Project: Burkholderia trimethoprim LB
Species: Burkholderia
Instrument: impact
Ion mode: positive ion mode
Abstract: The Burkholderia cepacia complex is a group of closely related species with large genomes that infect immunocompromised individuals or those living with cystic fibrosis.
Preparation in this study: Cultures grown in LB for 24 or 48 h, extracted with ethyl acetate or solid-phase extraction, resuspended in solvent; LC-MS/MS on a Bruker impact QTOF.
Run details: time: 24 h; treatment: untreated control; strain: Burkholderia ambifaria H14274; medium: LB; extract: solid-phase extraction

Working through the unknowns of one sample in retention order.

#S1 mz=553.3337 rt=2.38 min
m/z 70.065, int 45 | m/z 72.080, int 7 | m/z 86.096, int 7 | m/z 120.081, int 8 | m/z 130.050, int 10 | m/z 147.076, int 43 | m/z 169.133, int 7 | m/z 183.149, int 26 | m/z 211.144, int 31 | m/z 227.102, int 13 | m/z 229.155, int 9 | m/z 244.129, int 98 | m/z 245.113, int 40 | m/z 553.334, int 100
Tentatively CC(C)CC(N)C(=O)N1CCCC1C(=O)NC(C(=O)N1CCCC1C(=O)NC(CCC(N)=O)C(=O)O)C(C)C or a related isomer (C26H44N6O7, [M+H]+).
Possible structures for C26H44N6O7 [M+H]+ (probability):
CC(C)CC(N)C(=O)N1CCCC1C(=O)NC(C(=O)N1CCCC1C(=O)NC(CCC(N)=O)C(=O)O)C(C)C: 0.53
not listed: 0.47
Peak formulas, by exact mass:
553.334 C26H45N6O7+ precursor
244.129 C10H18N3O4+
229.155 C11H21N2O3+
227.102 C10H15N2O4+
211.144 C11H19N2O2+
169.133 C9H17N2O+
147.076 C5H11N2O3+
130.050 C5H8NO3+
120.081 C8H10N+
86.096 C5H12N+
72.080 C4H10N+
70.065 C4H8N+

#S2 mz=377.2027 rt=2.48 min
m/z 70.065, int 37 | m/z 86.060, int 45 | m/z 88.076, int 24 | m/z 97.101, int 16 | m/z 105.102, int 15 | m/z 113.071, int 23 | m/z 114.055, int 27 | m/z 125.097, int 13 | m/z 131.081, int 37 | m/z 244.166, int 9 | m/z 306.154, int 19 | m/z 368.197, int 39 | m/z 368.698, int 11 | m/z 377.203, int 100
Small ions: 131.081 C5H11N2O2+, 125.097 C8H13O+, 114.055 C5H8NO2+, 113.071 C5H9N2O+, 105.102 C4H13N2O+, 97.101 C7H13+, 88.076 C4H10NO+, 86.060 C4H8NO+, 70.065 C4H8N+.

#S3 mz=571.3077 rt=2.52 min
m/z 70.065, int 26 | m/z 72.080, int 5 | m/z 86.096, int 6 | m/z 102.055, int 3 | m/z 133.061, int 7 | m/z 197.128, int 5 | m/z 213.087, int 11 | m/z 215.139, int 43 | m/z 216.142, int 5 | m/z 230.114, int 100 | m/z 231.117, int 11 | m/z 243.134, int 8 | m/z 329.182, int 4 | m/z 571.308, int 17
Small ions: 86.096 C5H12N+, 72.080 C4H10N+, 70.065 C4H8N+.

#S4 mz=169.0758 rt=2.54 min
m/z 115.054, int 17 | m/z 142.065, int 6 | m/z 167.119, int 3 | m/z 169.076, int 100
[M+H]+ of C11H8N2; best candidate, uncertain: Norharman, c1ccc2c(c1)[nH]c1cnccc12. Class: Indoles and derivatives.
Possible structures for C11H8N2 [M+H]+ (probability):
Norharman, c1ccc2c(c1)[nH]c1cnccc12: 0.55
5-Carboline, c1ccc2c(c1)[nH]c1ccncc12: 0.04
not listed: 0.41
Peak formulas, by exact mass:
169.076 C11H9N2+ precursor
142.065 C10H8N+ loss of HCN
115.054 C9H7+ loss of C2H2N2

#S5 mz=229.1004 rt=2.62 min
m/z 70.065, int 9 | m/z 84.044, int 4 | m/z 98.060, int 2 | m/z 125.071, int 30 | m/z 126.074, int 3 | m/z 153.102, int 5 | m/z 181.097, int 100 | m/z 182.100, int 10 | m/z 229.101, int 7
Tentatively cyclo(methionylpropyl), CSCCC1NC(=O)C2CCCN2C1=O or a related isomer (C10H16N2O2S, [M+H]+).
Possible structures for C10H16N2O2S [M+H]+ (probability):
cyclo(methionylpropyl), CSCCC1NC(=O)C2CCCN2C1=O: 0.60
not listed: 0.40
Peak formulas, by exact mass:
229.101 C10H17N2O2S+ precursor
181.097 C9H13N2O2+ loss of CH4S
153.102 C8H13N2O+ loss of C2H4OS
125.071 C6H9N2O+ loss of C4H8OS
84.044 C4H6NO+ loss of C6H11NOS
70.065 C4H8N+ loss of C6H9NO2S

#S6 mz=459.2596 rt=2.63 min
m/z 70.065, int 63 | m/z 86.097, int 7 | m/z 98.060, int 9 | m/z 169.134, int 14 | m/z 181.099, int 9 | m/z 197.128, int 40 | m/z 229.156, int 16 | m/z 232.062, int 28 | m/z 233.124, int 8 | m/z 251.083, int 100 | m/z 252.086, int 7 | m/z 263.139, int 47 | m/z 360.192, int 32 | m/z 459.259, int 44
Small ions: 86.097 C5H12N+, 70.065 C4H8N+. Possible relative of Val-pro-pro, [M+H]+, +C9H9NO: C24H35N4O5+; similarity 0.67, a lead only.

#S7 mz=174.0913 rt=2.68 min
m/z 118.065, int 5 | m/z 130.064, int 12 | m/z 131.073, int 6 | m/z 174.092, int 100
Ion C11H12NO+, likely [M+H]+ of C11H11NO; structure open.
Peak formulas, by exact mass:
174.092 C11H12NO+ precursor
131.073 C9H9N+•
130.064 C9H8N+ loss of C2H4O
118.065 C8H8N+ loss of C3H4O

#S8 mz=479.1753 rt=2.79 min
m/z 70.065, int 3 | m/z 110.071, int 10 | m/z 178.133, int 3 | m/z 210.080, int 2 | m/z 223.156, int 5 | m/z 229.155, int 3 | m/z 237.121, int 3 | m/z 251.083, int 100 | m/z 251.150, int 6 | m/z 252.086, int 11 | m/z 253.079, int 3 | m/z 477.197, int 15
Best ion formula, uncertain: C20H32N4NaO4S2+.
Peak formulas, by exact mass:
223.156 C11H19N4O+
110.071 C5H8N3+

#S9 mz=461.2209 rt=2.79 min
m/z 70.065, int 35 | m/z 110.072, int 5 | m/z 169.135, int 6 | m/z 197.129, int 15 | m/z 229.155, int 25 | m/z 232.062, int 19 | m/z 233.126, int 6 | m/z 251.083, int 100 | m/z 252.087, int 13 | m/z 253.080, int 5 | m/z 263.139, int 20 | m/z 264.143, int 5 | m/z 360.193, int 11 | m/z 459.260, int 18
Small ions: 169.135 C9H17N2O+, 70.065 C4H8N+.

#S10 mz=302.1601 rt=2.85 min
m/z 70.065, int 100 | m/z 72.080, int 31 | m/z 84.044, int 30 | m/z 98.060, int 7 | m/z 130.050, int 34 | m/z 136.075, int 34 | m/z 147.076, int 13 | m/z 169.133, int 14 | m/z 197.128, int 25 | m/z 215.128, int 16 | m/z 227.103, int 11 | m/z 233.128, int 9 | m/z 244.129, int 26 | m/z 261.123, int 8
Small ions: 130.050 C5H8NO3+, 84.044 C4H6NO+, 72.080 C4H10N+, 70.065 C4H8N+.

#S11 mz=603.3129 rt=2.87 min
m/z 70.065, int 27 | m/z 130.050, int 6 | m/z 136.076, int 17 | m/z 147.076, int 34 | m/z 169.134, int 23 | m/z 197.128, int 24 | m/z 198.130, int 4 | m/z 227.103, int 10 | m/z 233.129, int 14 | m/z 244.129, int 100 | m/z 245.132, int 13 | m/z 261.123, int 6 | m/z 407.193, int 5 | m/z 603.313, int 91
Likely CC(C)C(N)C(=O)N1CCCC1C(=O)NC(Cc1ccc(O)cc1)C(=O)N1CCCC1C(=O)NC(CCC(N)=O)C(=O)O or a close isomer (C29H42N6O8, [M+H]+). Class: Polypeptides.
Possible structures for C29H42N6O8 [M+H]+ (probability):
CC(C)C(N)C(=O)N1CCCC1C(=O)NC(Cc1ccc(O)cc1)C(=O)N1CCCC1C(=O)NC(CCC(N)=O)C(=O)O: 0.79
not listed: 0.21
Peak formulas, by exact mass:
603.313 C29H43N6O8+ precursor
407.193 C19H27N4O6+ loss of C10H16N2O2
261.123 C14H17N2O3+
244.129 C10H18N3O4+
233.129 C13H17N2O2+
197.128 C10H17N2O2+
169.134 C9H17N2O+
147.076 C5H11N2O3+
136.076 C8H10NO+
130.050 C5H8NO3+
70.065 C4H8N+

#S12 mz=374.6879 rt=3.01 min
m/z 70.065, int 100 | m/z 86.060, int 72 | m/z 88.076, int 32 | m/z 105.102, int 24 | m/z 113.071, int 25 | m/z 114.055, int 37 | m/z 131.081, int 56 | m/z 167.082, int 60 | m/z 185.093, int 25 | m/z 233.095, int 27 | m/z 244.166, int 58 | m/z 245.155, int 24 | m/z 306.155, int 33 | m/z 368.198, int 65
Small ions: 131.081 C5H11N2O2+, 114.055 C5H8NO2+, 113.071 C5H9N2O+, 105.102 C4H13N2O+, 88.076 C4H10NO+, 86.060 C4H8NO+, 70.065 C4H8N+.

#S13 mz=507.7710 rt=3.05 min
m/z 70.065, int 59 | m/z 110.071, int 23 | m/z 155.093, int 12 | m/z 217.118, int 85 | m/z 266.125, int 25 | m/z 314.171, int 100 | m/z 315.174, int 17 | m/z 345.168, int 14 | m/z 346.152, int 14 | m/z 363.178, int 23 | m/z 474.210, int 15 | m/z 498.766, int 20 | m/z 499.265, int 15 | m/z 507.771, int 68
Small ions: 70.065 C4H8N+.

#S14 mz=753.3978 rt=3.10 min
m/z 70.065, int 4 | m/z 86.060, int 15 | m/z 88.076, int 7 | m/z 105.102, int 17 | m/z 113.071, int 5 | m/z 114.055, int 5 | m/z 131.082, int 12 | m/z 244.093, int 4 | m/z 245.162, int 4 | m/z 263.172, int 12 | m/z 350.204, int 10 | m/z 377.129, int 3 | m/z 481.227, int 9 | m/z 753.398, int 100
Small ions: 114.055 C5H8NO2+, 113.071 C5H9N2O+, 105.102 C4H13N2O+, 88.076 C4H10NO+, 86.060 C4H8NO+, 70.065 C4H8N+.

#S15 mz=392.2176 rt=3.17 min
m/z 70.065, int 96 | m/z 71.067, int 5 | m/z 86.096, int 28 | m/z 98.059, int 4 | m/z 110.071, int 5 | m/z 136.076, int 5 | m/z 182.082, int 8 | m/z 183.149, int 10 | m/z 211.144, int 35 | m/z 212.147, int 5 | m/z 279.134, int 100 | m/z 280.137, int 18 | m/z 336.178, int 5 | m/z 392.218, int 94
Tentatively Ile-Pro-Tyr, CCC(C)C(N)C(=O)N1CCCC1C(=O)NC(Cc1ccc(O)cc1)C(=O)O or a related isomer (C20H29N3O5, [M+H]+). Class: Carboxylic acids and derivatives.
Possible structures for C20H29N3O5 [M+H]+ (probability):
Ile-Pro-Tyr, CCC(C)C(N)C(=O)N1CCCC1C(=O)NC(Cc1ccc(O)cc1)C(=O)O: 0.29
Leu-Pro-Tyr, CC(C)CC(N)C(=O)N1CCCC1C(=O)NC(Cc1ccc(O)cc1)C(=O)O: 0.15
not listed: 0.56
Peak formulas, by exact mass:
392.218 C20H30N3O5+ precursor
279.134 C14H19N2O4+ loss of C6H11NO
211.144 C11H19N2O2+ loss of C9H11NO3
182.082 C9H12NO3+
136.076 C8H10NO+
110.071 C5H8N3+
98.059 C5H8NO+
86.096 C5H12N+
70.065 C4H8N+
